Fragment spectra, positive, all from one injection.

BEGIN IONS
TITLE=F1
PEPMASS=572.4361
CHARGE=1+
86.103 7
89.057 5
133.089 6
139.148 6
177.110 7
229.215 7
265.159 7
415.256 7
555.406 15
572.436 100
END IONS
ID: Best ion formula, uncertain: C28H62NO10+. Elutes at 141 s.
Fragment ions: 139.148 C10H19+; 177.110 C8H17O4+; 229.215 C14H29O2+; 265.159 C19H21O+; 415.256 C18H39O10+ (loss of C10H23N); 555.406 C28H59O10+ (loss of NH3); 572.436 C28H62NO10+ precursor

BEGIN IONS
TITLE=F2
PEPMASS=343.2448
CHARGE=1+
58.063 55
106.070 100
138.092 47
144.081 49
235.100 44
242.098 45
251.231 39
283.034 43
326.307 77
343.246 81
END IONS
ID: Composition C17H36NaO5+; not identified further. This ion alone may not settle the call. Much of the strong signal is not assigned to this ion. Elutes at 138 s.

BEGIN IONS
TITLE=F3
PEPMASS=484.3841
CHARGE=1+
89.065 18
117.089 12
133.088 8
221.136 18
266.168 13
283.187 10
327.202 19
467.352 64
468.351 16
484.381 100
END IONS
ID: Best ion formula, uncertain: C24H54NO8+. A better scan would help confirm this. Elutes at 142 s.
Fragment ions: 221.136 C10H21O5+; 327.202 C14H31O8+ (loss of C10H23N); 467.352 C24H51O8+ (loss of NH3); 468.351 C23H50NO8+ (loss of CH4); 484.381 C24H54NO8+ precursor

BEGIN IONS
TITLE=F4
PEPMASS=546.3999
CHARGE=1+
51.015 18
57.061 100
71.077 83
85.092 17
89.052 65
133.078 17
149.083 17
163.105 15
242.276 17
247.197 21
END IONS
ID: Best ion formula, uncertain: C29H56NO8+. A better scan would help confirm this. Much of the strong signal is not assigned to this ion. Elutes at 154 s.

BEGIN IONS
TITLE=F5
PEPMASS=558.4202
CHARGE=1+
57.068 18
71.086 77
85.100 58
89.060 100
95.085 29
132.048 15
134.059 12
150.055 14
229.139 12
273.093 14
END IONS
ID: Likely formula C27H56O10 ([M+NH4]+, ion C27H60NO10+). Elutes at 134 s.
Possible structures for C27H56O10 [M+NH4]+ (probability): CCCCCCCCCOCCOCCOCCOCCOCCOCCOCCOCCOCCO 38%; CCCCCCCCCC(O)COCCOCCOCCOCCOCCOCCOCCOCCO 6%; not listed 56%
Fragment ions: 57.068 C4H9+; 71.086 C5H11+; 85.100 C6H13+; 89.060 C4H9O2+; 95.085 C7H11+; 150.055 C8H8NO2+

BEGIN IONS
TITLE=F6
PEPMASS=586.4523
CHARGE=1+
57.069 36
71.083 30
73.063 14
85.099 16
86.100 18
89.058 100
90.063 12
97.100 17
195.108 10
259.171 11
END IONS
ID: Best ion formula, uncertain: C29H64NO10+. Much of the strong signal is not assigned to this ion. Elutes at 148 s.

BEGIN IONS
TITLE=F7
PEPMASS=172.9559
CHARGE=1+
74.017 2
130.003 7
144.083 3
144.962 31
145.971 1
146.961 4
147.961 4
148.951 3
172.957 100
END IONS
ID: Reads as inorganic or metal-containing ion. A better scan would help confirm this. Elutes at 132 s.

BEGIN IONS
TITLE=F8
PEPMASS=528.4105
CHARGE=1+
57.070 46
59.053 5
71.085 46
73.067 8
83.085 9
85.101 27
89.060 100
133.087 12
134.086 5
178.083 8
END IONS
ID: Tentatively CCCCCCCCCCOCCOCCOCCOCCOCCOCCOCCOCCO or a related isomer (C26H54O9, [M+NH4]+). Class: Organooxygen compounds. Elutes at 141 s.
Possible structures for C26H54O9 [M+NH4]+ (probability): CCCCCCCCCCOCCOCCOCCOCCOCCOCCOCCOCCO 68%; not listed 32%
Fragment ions: 57.070 C4H9+; 71.085 C5H11+; 83.085 C6H11+; 85.101 C6H13+; 89.060 C4H9O2+; 133.087 C6H13O3+

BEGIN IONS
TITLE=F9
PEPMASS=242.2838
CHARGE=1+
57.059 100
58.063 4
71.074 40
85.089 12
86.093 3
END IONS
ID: Composition C16H36N+; not identified further. A better scan would help confirm this. Much of the strong signal is not assigned to this ion. Elutes at 155 s.

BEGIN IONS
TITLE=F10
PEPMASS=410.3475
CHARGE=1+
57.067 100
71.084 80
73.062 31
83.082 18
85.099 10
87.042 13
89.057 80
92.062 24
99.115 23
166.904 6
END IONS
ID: Composition C21H48NO6+; not identified further. This ion alone may not settle the call. Much of the strong signal is not assigned to this ion. Elutes at 151 s.

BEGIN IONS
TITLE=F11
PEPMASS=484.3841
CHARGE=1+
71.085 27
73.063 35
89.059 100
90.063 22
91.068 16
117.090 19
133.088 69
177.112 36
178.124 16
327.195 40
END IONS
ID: Best ion formula, uncertain: C24H54NO8+. Elutes at 142 s.
Fragment ions: 71.085 C5H11+; 89.059 C4H9O2+; 117.090 C6H13O2+; 177.112 C8H17O4+; 178.124 C11H16NO+

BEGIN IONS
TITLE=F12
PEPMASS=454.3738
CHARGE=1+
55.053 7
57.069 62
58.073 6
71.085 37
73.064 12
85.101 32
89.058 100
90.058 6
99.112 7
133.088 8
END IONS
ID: Tentatively CCCCCCCCCCCOCCOCCOCCOCCOCCOCCO or a related isomer (C23H48O7, [M+NH4]+). Class: Organooxygen compounds. Elutes at 149 s.
Possible structures for C23H48O7 [M+NH4]+ (probability): CCCCCCCCCCCOCCOCCOCCOCCOCCOCCO 53%; not listed 47%
Fragment ions: 55.053 C4H7+; 57.069 C4H9+; 71.085 C5H11+; 73.064 C4H9O+; 85.101 C6H13+; 89.058 C4H9O2+

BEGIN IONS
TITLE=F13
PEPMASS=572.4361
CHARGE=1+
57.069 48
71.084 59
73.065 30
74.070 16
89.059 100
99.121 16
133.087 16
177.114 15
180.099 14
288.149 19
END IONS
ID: Tentatively CCCCCCCCCCOCCOCCOCCOCCOCCOCCOCCOCCOCCO or a related isomer (C28H58O10, [M+NH4]+). Elutes at 141 s.
Possible structures for C28H58O10 [M+NH4]+ (probability): CCCCCCCCCCOCCOCCOCCOCCOCCOCCOCCOCCOCCO 66%; not listed 34%
Fragment ions: 57.069 C4H9+; 71.084 C5H11+; 73.065 C4H9O+; 89.059 C4H9O2+; 133.087 C6H13O3+

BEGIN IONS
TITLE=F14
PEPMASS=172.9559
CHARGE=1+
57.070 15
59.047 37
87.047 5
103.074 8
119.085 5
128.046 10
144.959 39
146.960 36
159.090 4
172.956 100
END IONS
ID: Reads as inorganic or metal-containing ion. A better scan would help confirm this. Elutes at 134 s.

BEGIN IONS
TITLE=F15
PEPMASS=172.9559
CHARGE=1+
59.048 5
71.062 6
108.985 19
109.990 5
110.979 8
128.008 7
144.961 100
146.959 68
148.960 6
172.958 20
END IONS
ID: Reads as inorganic or metal-containing ion. Elutes at 132 s.

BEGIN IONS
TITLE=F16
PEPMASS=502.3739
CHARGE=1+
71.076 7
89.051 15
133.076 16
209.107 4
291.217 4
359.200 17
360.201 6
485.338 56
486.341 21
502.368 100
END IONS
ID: Best ion formula, uncertain: C27H52NO7+. A better scan would help confirm this. Elutes at 153 s.

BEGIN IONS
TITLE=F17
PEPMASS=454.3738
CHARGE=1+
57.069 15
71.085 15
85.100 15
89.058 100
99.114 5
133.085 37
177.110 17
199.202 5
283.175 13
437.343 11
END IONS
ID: Likely formula C23H48O7 ([M+NH4]+, ion C23H52NO7+). Class: Organooxygen compounds. A better scan would help confirm this. Elutes at 149 s.
Possible structures for C23H48O7 [M+NH4]+ (probability): CCCCCCCCCCCOCCOCCOCCOCCOCCOCCO 19%; not listed 81%
Fragment ions: 57.069 C4H9+; 71.085 C5H11+; 85.100 C6H13+; 89.058 C4H9O2+; 133.085 C6H13O3+; 177.110 C8H17O4+; 283.175 C12H27O7+ (loss of C11H25N); 437.343 C23H49O7+ (loss of NH3)

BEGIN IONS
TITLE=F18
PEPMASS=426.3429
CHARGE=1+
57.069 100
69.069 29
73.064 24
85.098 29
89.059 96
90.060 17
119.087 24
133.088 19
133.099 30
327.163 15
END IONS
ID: Likely formula C21H44O7 ([M+NH4]+, ion C21H48NO7+). Class: Organooxygen compounds. A better scan would help confirm this. Elutes at 135 s.
Possible structures for C21H44O7 [M+NH4]+ (probability): CCCCCCCCCOCCOCCOCCOCCOCCOCCO 27%; not listed 73%
Fragment ions: 57.069 C4H9+; 69.069 C5H9+; 73.064 C4H9O+; 89.059 C4H9O2+; 133.099 C10H13+

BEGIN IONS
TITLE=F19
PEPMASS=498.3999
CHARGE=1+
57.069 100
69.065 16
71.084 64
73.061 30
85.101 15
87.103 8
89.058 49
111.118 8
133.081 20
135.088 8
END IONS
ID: Tentatively CCCCCCCCCCCOCCOCCOCCOCCOCCOCCOCCO or a related isomer (C25H52O8, [M+NH4]+). Class: Organooxygen compounds. Elutes at 150 s.
Possible structures for C25H52O8 [M+NH4]+ (probability): CCCCCCCCCCCOCCOCCOCCOCCOCCOCCOCCO 35%; CCCCCCCCOCCOCCOCCOCCOCCOCCOCCOC(C)C 4%; not listed 61%
Fragment ions: 57.069 C4H9+; 71.084 C5H11+; 85.101 C6H13+; 89.058 C4H9O2+; 111.118 C8H15+

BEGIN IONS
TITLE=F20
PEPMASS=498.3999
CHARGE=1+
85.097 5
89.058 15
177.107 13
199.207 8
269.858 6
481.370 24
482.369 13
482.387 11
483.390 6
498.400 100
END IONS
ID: Composition C25H56NO8+; not identified further. A better scan would help confirm this. Elutes at 149 s.

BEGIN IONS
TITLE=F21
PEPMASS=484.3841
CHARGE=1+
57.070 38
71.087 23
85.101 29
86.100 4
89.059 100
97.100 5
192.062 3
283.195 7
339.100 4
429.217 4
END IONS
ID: Likely formula C24H50O8 ([M+NH4]+, ion C24H54NO8+). Class: Organooxygen compounds. Elutes at 143 s.
Possible structures for C24H50O8 [M+NH4]+ (probability): CCCCCCCCCCOCCOCCOCCOCCOCCOCCOCCO 48%; not listed 52%
Fragment ions: 57.070 C4H9+; 85.101 C6H13+; 89.059 C4H9O2+; 97.100 C7H13+

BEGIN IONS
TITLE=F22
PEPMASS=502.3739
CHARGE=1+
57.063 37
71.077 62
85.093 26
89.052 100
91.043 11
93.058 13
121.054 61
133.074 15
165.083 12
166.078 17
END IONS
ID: Best ion formula, uncertain: C27H52NO7+. A better scan would help confirm this. Much of the strong signal is not assigned to this ion. Elutes at 153 s.

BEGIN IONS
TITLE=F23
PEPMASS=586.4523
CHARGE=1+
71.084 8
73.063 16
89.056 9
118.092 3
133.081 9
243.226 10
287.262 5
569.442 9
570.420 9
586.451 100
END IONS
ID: Composition C29H64NO10+; not identified further. A better scan would help confirm this. Elutes at 148 s.

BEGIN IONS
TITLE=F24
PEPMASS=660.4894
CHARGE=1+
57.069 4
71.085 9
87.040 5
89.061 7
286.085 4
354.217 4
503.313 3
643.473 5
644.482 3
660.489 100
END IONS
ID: Composition C32H70NO12+; not identified further. A better scan would help confirm this. Elutes at 140 s.

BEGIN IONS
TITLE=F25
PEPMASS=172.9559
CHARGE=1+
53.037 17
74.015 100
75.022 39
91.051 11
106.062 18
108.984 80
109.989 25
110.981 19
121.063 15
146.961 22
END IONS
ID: Reads as inorganic or metal-containing ion. A better scan would help confirm this. Elutes at 134 s.

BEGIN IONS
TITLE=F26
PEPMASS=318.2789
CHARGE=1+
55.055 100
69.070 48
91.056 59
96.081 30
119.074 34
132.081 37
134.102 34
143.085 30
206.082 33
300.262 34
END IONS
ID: Best ion formula, uncertain: C21H36NO+. A better scan would help confirm this. Elutes at 132 s.
Fragment ions: 55.055 C4H7+; 69.070 C5H9+; 96.081 C6H10N+; 132.081 C9H10N+ (loss of C12H26O); 143.085 C11H11+ (loss of C10H25NO)

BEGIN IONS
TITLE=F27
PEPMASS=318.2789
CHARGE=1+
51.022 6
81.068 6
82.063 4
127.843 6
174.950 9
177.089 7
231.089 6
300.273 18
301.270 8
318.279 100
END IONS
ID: Composition C21H36NO+; not identified further. A better scan would help confirm this. Elutes at 132 s.

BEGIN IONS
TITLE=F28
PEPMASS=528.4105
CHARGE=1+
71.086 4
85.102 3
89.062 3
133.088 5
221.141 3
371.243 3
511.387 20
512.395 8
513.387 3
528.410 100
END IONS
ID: Best ion formula, uncertain: C26H58NO9+. A better scan would help confirm this. Elutes at 141 s.
Fragment ions: 71.086 C5H11+; 85.102 C6H13+; 511.387 C26H55O9+ (loss of NH3); 528.410 C26H58NO9+ precursor

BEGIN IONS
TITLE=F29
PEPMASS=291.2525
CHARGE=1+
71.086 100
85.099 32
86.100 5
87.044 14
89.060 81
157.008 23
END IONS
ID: Tentatively 2-[2-(2-decoxyethoxy)ethoxy]ethanol, CCCCCCCCCCOCCOCCOCCO or a related isomer (C16H34O4, [M+H]+). Class: Organooxygen compounds. Elutes at 145 s.
Possible structures for C16H34O4 [M+H]+ (probability): 2-[2-(2-decoxyethoxy)ethoxy]ethanol, CCCCCCCCCCOCCOCCOCCO 67%; 2-[2-[2-(8-methylnonoxy)ethoxy]ethoxy]ethanol, CC(C)CCCCCCCOCCOCCOCCO 3%; not listed 30%
Fragment ions: 71.086 C5H11+; 87.044 C4H7O2+

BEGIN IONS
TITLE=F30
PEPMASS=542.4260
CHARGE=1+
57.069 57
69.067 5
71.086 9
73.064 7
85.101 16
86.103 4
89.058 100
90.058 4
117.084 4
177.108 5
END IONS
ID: Tentatively CCCCCCCCCCCOCCOCCOCCOCCOCCOCCOCCOCCO or a related isomer (C27H56O9, [M+NH4]+). Class: Organooxygen compounds. Elutes at 148 s.
Possible structures for C27H56O9 [M+NH4]+ (probability): CCCCCCCCCCCOCCOCCOCCOCCOCCOCCOCCOCCO 57%; not listed 43%
Fragment ions: 57.069 C4H9+; 71.086 C5H11+; 73.064 C4H9O+; 85.101 C6H13+; 89.058 C4H9O2+

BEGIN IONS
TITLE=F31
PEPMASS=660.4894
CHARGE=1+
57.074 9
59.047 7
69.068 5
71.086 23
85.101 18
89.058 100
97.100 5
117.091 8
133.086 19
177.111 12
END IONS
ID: Tentatively CCCCCCCCCCOCCOCCOCCOCCOCCOCCOCCOCCOCCOCCOCCO or a related isomer (C32H66O12, [M+NH4]+). Class: Organooxygen compounds. Elutes at 140 s.
Possible structures for C32H66O12 [M+NH4]+ (probability): CCCCCCCCCCOCCOCCOCCOCCOCCOCCOCCOCCOCCOCCOCCO 58%; not listed 42%
Fragment ions: 59.047 C3H7O+; 69.068 C5H9+; 71.086 C5H11+; 85.101 C6H13+; 89.058 C4H9O2+; 97.100 C7H13+; 117.091 C6H13O2+; 133.086 C6H13O3+; 177.111 C8H17O4+

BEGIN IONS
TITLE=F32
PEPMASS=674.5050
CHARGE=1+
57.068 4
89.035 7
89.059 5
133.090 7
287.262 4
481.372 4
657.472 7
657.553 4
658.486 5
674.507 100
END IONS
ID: Composition C33H72NO12+; not identified further. A better scan would help confirm this. Elutes at 146 s.

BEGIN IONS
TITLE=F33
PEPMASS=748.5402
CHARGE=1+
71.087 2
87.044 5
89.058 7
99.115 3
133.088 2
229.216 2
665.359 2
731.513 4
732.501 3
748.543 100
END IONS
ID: Best ion formula, uncertain: C36H78NO14+. A better scan would help confirm this. Elutes at 138 s.

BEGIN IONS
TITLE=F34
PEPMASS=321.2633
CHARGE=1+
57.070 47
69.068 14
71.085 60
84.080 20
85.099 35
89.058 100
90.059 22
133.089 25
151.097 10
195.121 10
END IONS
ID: Low-mass fragments fit 89.058 C4H9O2+, 84.080 C5H10N+, 71.085 C5H11+, 57.070 C4H9+. Commonly read as 89.058 (polyethylene glycol unit), 84.080 (lysine or pipecolate immonium), though other structures fit. Elutes at 136 s.

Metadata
Source: Antarctic bacteria
MS platform: Agilent QTOF
Project: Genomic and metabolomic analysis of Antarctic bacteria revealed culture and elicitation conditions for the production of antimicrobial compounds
